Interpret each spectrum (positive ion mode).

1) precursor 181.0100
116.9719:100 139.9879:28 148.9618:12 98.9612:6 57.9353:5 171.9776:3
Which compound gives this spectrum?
Likely inorganic or metal-containing ion. RT 465 s.

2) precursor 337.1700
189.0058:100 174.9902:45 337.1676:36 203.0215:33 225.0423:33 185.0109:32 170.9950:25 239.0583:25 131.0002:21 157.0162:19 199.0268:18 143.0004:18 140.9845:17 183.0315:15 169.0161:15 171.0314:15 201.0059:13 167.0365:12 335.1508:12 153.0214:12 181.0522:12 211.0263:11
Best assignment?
Probably not a sample metabolite as such: nickel adduct ion, NiC15H35O2S+. RT 461 s.

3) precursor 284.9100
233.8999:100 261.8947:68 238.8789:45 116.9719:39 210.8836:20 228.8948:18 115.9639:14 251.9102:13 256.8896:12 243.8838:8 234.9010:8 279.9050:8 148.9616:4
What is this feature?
Likely inorganic or metal-containing ion. RT 468 s.

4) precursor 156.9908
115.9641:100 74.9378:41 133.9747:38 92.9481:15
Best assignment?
Likely inorganic or metal-containing ion. RT 467 s.

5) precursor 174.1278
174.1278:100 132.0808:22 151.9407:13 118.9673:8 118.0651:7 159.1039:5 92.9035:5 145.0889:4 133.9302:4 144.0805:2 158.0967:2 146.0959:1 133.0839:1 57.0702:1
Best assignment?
Likely 2,2,4-Trimethyl-1,2-dihydroquinoline, CC1=CC(C)(C)Nc2ccccc21 (C12H15N, [M+H]+). RT 467 s.
Peak formulas, by exact mass: 174.1278 C12H16N+ precursor | 159.1039 C11H13N+• | 158.0967 C11H12N+ (loss of CH4) | 146.0959 C10H12N+ (loss of C2H4) | 145.0889 C10H11N+• | 144.0805 C10H10N+ (loss of C2H6) | 132.0808 C9H10N+ (loss of C3H6) | 118.0651 C8H8N+ (loss of C4H8) | 57.0702 C4H9+ (loss of C8H7N)
Ranked candidates for C12H15N [M+H]+: 2,2,4-Trimethyl-1,2-dihydroquinoline, CC1=CC(C)(C)Nc2ccccc21 (0.80) | not listed (0.20)

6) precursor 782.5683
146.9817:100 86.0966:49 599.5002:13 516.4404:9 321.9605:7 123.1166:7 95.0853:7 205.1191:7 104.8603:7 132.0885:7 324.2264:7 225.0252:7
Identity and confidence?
Composition C42H82NNaO8P+; not identified further. This scan alone may not settle the call. RT 461 s.
Peak formulas, by exact mass: 599.5002 C37H68NaO4+ (loss of C5H14NO4P) | 205.1191 C11H18NaO2+ | 146.9817 C2H5NaO4P+ | 123.1166 C9H15+ | 95.0853 C7H11+ | 86.0966 C5H12N+

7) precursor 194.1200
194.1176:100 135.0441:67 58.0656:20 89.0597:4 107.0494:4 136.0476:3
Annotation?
Likely formula C11H15NO2 ([M+H]+, ion C11H16NO2+). RT 458 s.
Peak formulas, by exact mass: 194.1176 C11H16NO2+ precursor | 135.0441 C8H7O2+ (loss of C3H9N) | 107.0494 C7H7O+ (loss of C4H9NO) | 58.0656 C3H8N+ (loss of C8H8O2)
Ranked candidates for C11H15NO2 [M+H]+: Butyl 4-aminobenzoate, CCCCOC(=O)c1ccc(N)cc1 (0.20) | pentyl pyridine-4-carboxylate, CCCCCOC(=O)c1ccncc1 (0.04) | not listed (0.76)

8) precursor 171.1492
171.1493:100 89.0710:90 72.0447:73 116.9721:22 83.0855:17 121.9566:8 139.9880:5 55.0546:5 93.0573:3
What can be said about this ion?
Tentatively 3-Cyclohexyl-1,1-dimethylurea, CN(C)C(=O)NC1CCCCC1 (C9H18N2O, [M+H]+). RT 467 s.
Peak formulas, by exact mass: 171.1493 C9H19N2O+ precursor | 89.0710 C3H9N2O+ (loss of C6H10) | 83.0855 C6H11+ (loss of C3H8N2O) | 72.0447 C3H6NO+ (loss of C6H13N) | 55.0546 C4H7+ (loss of C5H12N2O)
Ranked candidates for C9H18N2O [M+H]+: 3-Cyclohexyl-1,1-dimethylurea, CN(C)C(=O)NC1CCCCC1 (0.58) | not listed (0.42)

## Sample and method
Organism: Mus musculus
MS platform: Q Exactive
Extract: methanol-water (1:1)
Material: gallbladder
Method: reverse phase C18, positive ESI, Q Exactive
Data set: ABX 3D Mouse Plates 1-16
